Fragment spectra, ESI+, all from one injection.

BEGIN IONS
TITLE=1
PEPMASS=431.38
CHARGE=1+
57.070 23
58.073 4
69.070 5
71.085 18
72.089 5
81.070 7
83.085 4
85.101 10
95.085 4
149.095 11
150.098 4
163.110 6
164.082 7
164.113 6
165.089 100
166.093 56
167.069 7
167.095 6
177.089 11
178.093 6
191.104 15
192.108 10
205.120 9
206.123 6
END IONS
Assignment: Small ions: 85.101 C6H13+, 81.070 C6H9+, 71.085 C5H11+, 57.070 C4H9+. Formula: undetermined. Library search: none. RT 540 s.

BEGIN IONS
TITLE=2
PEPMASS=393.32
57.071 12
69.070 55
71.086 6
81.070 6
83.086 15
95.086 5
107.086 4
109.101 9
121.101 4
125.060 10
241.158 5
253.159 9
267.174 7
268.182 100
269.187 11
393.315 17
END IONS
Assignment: Small ions: 125.060 C7H9O2+, 109.101 C8H13+, 95.086 C7H11+, 83.086 C6H11+, 81.070 C6H9+, 71.086 C5H11+, 69.070 C5H9+, 57.071 C4H9+. Formula: undetermined. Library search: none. RT 538 s.

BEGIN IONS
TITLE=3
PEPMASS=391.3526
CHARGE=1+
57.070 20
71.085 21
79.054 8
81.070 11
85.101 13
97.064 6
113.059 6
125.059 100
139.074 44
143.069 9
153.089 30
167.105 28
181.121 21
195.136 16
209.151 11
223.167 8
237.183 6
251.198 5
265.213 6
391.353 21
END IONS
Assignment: Small ions: 85.101 C6H13+, 81.070 C6H9+, 79.054 C6H7+, 71.085 C5H11+, 57.070 C4H9+. Formula: undetermined. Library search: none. RT 540 s.

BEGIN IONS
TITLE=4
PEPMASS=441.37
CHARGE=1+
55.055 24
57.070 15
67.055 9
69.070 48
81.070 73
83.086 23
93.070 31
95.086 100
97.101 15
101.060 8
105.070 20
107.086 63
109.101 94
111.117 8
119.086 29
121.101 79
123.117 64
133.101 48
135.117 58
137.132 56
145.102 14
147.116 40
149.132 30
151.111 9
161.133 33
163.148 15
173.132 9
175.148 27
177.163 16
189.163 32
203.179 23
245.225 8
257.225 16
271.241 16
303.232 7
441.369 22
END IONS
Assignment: Small ions: 173.132 C13H17+, 163.148 C12H19+, 161.133 C12H17+, 149.132 C11H17+, 145.102 C11H13+, 137.132 C10H17+, 123.117 C9H15+, 119.086 C9H11+, 111.117 C8H15+, 109.101 C8H13+, 107.086 C8H11+, 105.070 C8H9+, 101.060 C5H9O2+, 97.101 C7H13+, 95.086 C7H11+, 93.070 C7H9+, 83.086 C6H11+, 81.070 C6H9+, 69.070 C5H9+, 67.055 C5H7+, 57.070 C4H9+, 55.055 C4H7+. Formula: undetermined. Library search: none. RT 537 s.

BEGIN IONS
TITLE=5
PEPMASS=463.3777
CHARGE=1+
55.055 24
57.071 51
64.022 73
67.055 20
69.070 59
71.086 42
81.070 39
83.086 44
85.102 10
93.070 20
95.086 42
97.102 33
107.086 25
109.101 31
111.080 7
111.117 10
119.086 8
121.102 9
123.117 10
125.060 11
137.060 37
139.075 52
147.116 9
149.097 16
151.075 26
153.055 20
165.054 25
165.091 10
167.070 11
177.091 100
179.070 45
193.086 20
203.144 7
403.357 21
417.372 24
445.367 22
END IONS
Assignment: Small ions: 153.055 C8H9O3+, 149.097 C10H13O+, 125.060 C7H9O2+, 123.117 C9H15+, 119.086 C9H11+, 111.117 C8H15+, 111.080 C7H11O+, 109.101 C8H13+, 107.086 C8H11+, 97.102 C7H13+, 95.086 C7H11+, 93.070 C7H9+, 85.102 C6H13+, 83.086 C6H11+, 81.070 C6H9+, 71.086 C5H11+, 69.070 C5H9+, 67.055 C5H7+. Formula: undetermined. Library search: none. RT 535 s.

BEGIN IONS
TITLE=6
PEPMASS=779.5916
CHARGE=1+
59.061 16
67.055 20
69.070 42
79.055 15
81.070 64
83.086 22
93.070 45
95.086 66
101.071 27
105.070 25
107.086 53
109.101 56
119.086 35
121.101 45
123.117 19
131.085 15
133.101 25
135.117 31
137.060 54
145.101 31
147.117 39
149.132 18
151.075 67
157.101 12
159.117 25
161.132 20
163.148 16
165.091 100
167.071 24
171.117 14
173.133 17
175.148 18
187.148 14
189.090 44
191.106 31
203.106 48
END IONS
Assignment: Small ions: 173.133 C13H17+, 171.117 C13H15+, 163.148 C12H19+, 161.132 C12H17+, 159.117 C12H15+, 157.101 C12H13+, 149.132 C11H17+, 131.085 C10H11+, 123.117 C9H15+, 119.086 C9H11+, 109.101 C8H13+, 107.086 C8H11+, 105.070 C8H9+, 101.071 C4H9N2O+, 95.086 C7H11+, 93.070 C7H9+, 83.086 C6H11+, 81.070 C6H9+, 79.055 C6H7+, 69.070 C5H9+, 67.055 C5H7+, 59.061 C2H7N2+. Formula: undetermined. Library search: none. RT 532 s.

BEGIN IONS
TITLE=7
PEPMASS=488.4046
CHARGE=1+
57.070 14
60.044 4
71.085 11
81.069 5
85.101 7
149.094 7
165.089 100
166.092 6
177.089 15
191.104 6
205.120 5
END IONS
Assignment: Small ions: 71.085 C5H11+, 57.070 C4H9+. Formula: undetermined. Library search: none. RT 540 s.

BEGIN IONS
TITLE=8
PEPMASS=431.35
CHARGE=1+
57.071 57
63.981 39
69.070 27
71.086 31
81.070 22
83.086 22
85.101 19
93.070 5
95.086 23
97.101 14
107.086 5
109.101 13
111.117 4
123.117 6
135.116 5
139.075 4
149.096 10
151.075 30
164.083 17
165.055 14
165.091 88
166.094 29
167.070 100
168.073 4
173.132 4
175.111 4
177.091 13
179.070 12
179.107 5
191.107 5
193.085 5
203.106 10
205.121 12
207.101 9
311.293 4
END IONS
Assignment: Small ions: 123.117 C9H15+, 109.101 C8H13+, 97.101 C7H13+, 95.086 C7H11+, 93.070 C7H9+, 85.101 C6H13+, 83.086 C6H11+, 81.070 C6H9+, 71.086 C5H11+, 69.070 C5H9+, 57.071 C4H9+. Formula: undetermined. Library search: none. RT 537 s.

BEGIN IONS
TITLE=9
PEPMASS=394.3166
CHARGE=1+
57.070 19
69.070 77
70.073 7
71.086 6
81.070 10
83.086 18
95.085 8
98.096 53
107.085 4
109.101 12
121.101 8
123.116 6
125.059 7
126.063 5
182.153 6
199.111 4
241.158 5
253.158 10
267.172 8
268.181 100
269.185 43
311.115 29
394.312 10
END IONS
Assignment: Small ions: 109.101 C8H13+, 98.096 C6H12N+, 95.085 C7H11+, 83.086 C6H11+, 81.070 C6H9+, 71.086 C5H11+, 69.070 C5H9+, 57.070 C4H9+. Formula: undetermined. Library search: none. RT 539 s.

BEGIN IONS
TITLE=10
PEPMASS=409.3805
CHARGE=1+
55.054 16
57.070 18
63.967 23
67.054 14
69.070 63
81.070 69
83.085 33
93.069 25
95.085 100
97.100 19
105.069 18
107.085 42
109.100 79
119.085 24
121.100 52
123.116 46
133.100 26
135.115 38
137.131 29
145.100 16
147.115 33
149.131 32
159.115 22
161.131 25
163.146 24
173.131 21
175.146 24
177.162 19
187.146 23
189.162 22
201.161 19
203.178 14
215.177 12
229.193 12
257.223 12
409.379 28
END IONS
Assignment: Small ions: 83.085 C6H11+, 81.070 C6H9+, 69.070 C5H9+, 67.054 C5H7+, 57.070 C4H9+, 55.054 C4H7+. Formula: undetermined. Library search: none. RT 539 s.

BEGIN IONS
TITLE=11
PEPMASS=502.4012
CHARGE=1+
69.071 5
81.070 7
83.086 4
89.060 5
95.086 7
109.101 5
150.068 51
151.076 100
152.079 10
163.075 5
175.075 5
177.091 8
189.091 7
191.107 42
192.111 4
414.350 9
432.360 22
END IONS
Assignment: Small ions: 95.086 C7H11+, 89.060 C4H9O2+, 81.070 C6H9+, 69.071 C5H9+. Formula: undetermined. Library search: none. RT 533 s.

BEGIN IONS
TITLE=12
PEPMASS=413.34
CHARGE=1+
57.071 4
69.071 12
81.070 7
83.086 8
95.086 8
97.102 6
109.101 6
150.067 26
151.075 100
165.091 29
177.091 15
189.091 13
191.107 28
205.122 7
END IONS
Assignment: Small ions: 109.101 C8H13+, 97.102 C7H13+, 95.086 C7H11+, 83.086 C6H11+, 81.070 C6H9+, 69.071 C5H9+. Formula: undetermined. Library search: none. RT 534 s.

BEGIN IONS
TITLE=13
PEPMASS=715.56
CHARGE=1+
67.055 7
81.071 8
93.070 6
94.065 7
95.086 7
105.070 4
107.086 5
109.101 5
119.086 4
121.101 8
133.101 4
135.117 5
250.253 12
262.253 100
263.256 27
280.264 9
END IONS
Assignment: Small ions: 107.086 C8H11+, 95.086 C7H11+, 94.065 C6H8N+, 93.070 C7H9+, 81.071 C6H9+, 67.055 C5H7+. Formula: undetermined. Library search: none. RT 533 s.

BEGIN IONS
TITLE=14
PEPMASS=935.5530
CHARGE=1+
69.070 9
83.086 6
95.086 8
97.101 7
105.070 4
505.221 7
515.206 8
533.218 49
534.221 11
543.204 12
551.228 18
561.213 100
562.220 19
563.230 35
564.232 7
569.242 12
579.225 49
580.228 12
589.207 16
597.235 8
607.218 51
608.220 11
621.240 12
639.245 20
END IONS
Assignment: Small ions: 97.101 C7H13+, 95.086 C7H11+, 83.086 C6H11+, 69.070 C5H9+. Formula: undetermined. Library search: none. RT 532 s.

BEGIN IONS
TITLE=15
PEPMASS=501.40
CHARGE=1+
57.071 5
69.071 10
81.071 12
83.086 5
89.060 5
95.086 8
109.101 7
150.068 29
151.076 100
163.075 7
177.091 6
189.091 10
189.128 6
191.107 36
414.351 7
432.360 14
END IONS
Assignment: Small ions: 109.101 C8H13+, 95.086 C7H11+, 89.060 C4H9O2+, 83.086 C6H11+, 81.071 C6H9+, 69.071 C5H9+. Formula: undetermined. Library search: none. RT 533 s.

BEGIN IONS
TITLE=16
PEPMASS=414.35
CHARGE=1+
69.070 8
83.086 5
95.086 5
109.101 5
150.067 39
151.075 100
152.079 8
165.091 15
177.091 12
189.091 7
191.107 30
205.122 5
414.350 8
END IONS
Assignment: Small ions: 95.086 C7H11+, 83.086 C6H11+, 69.070 C5H9+. Formula: undetermined. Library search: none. RT 534 s.

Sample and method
Species: Euphorbiaceae
Instrument: Q-Exactive Plus
Preparation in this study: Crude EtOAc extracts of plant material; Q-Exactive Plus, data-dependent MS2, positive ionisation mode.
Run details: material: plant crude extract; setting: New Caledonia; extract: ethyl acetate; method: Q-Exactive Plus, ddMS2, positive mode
Data set: New Caledonian Euphorbiaceae part1
Tags: euphorbiaceae, new-caledonia
MassIVE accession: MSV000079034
